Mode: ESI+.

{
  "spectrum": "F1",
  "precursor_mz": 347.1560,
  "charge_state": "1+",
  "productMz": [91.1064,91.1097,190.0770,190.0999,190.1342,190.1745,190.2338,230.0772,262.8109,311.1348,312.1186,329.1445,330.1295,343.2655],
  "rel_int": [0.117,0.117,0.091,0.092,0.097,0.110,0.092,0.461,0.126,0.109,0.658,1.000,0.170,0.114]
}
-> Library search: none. No confident formula. Neutral losses: NH3 to 330.1295, H2O to 329.1445, H2O + NH3 to 312.1186, 2 H2O to 311.1348. tR 1.5 min.

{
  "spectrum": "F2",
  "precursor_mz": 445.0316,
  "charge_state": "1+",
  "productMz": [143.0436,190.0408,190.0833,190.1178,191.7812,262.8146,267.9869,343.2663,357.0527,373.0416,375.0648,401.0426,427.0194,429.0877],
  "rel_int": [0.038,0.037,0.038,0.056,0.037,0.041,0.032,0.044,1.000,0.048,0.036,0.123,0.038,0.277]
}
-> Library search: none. No confident formula. tR 3.8 min.

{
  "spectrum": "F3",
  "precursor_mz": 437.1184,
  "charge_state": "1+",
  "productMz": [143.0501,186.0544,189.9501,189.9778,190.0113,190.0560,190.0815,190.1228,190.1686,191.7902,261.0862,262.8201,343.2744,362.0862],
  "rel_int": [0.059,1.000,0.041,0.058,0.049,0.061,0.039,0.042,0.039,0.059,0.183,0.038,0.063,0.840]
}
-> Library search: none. No confident formula. Neutral losses: C2H5NO2 to 362.0862, C6H8O6 to 261.0862. tR 5.7 min.

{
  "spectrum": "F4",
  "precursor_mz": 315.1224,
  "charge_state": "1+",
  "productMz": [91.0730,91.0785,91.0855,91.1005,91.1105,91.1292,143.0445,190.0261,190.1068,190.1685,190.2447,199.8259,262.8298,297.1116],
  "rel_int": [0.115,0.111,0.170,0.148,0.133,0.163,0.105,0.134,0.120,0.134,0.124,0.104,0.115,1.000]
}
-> Composition C18H19O5+; not identified further. Much of the strong signal is not assigned to this ion. tR 5.9 min.

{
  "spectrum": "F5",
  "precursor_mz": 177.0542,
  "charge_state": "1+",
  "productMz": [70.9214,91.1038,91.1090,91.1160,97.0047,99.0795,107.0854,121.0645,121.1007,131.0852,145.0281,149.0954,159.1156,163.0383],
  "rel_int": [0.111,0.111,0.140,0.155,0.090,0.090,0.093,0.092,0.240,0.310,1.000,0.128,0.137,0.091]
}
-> C10H9O3+; most likely C10H8O3 as [M+H]+. No structure assigned. Much of the strong signal is not assigned to this ion. tR 6.3 min.

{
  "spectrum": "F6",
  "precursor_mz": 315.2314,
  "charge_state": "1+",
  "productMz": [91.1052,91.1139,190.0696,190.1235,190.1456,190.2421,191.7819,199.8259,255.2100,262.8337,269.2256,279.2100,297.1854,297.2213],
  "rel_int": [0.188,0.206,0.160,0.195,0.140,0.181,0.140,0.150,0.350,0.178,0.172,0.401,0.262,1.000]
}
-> Composition C21H31O2+; not identified further. Much of the strong signal is not assigned to this ion. tR 6.5 min.

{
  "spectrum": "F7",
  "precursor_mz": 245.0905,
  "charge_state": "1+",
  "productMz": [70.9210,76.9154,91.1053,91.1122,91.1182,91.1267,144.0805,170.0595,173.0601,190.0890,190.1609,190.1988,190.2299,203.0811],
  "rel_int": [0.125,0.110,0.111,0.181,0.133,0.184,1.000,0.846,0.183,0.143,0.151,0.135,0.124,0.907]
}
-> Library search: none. No confident formula. tR 7.0 min.

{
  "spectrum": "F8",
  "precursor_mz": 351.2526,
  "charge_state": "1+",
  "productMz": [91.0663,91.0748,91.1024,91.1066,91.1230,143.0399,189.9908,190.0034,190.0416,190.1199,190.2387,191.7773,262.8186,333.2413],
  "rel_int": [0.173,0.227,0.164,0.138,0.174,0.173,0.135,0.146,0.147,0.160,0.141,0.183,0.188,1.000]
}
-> C21H35O4+; most likely C21H34O4 as [M+H]+. No structure assigned. Much of the strong signal is not assigned to this ion. tR 7.5 min.

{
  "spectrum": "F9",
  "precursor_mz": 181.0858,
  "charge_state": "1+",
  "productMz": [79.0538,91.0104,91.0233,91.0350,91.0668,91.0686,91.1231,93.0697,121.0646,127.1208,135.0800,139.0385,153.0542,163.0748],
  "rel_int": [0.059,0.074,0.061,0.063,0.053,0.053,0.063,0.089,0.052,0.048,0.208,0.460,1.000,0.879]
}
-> C10H13O3+; most likely C10H12O3 as [M+H]+. No structure assigned. Estimated probability 0.82. tR 8.7 min.
Peaks:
79.0538 C6H7+
93.0697 C7H9+ loss of C3H4O3
121.0646 C8H9O+ loss of C2H4O2
135.0800 C9H11O+ loss of CH2O2
139.0385 C7H7O3+ loss of C3H6
153.0542 C8H9O3+ loss of C2H4
163.0748 C10H11O2+ loss of H2O

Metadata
Source: Homo sapiens
MS platform: LTQ Orbitrap
Treatment: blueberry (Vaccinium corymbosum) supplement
Material: urine
Method: positive ionization, DDA, LTQ Orbitrap
Time: 48 h
Data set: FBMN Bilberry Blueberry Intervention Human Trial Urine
